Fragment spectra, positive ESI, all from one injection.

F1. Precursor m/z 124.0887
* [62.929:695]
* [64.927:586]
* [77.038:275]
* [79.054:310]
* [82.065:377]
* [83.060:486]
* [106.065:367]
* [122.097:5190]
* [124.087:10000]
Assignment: Fragments with one fitting formula: 83.060 C4H7N2+, 79.054 C6H7+. RT 22.7 min.

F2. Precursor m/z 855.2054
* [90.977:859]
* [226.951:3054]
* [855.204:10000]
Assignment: Reads as siloxane background ion. A better scan would help confirm this. RT 22.7 min.

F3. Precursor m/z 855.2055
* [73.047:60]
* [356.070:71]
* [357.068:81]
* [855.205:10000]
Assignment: Reads as siloxane background ion. A better scan would help confirm this. RT 22.8 min.

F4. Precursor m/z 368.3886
* [88.076:178] C4H10NO+
* [102.091:96] C5H12NO+
* [130.159:223] C8H20N+
* [312.326:152] C20H42NO+ (C4H8 lost)
* [368.388:10000] precursor
Assignment: Tentatively N-octylhexadecanamide, CCCCCCCCCCCCCCCC(=O)NCCCCCCCC or a related isomer (C24H49NO, [M+H]+). Class: Fatty Acyls. RT 22.8 min.
Candidates for C24H49NO [M+H]+, with the chance of each: 0.11 N,N-dibutylhexadecanamide, CCCCCCCCCCCCCCCC(=O)N(CCCC)CCCC; 0.10 N-octylhexadecanamide, CCCCCCCCCCCCCCCC(=O)NCCCCCCCC; 0.79 something else

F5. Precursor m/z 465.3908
* [181.120:2925] C9H18NaO2+
* [463.301:389]
* [465.390:10000] precursor
Assignment: Best ion formula, uncertain: C27H54NaO4+. RT 22.8 min.

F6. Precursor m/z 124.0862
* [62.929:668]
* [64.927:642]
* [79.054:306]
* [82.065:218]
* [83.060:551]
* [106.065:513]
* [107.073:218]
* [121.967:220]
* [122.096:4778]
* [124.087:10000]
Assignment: Fragments with one fitting formula: 83.060 C4H7N2+, 79.054 C6H7+. RT 22.8 min.

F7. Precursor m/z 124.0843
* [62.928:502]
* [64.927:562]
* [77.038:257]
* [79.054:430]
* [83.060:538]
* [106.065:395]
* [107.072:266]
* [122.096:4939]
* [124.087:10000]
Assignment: No annotation. RT 22.9 min.

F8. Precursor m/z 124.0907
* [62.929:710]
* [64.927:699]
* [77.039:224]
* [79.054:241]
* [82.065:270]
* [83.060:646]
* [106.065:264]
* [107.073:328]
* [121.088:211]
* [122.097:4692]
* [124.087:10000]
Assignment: No confident match or formula. RT 22.9 min.

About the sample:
Sample origin: Pseudo-nitzschia multistriata
Acquired on: Bruker Daltonics maXis series
This injection: medium: artificial sea water; material: cell pellet endo-metabolites
Project: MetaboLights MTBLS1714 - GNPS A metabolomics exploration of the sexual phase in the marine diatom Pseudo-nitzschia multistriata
Keywords: GNPS Metabolomics MetaboLights
Repository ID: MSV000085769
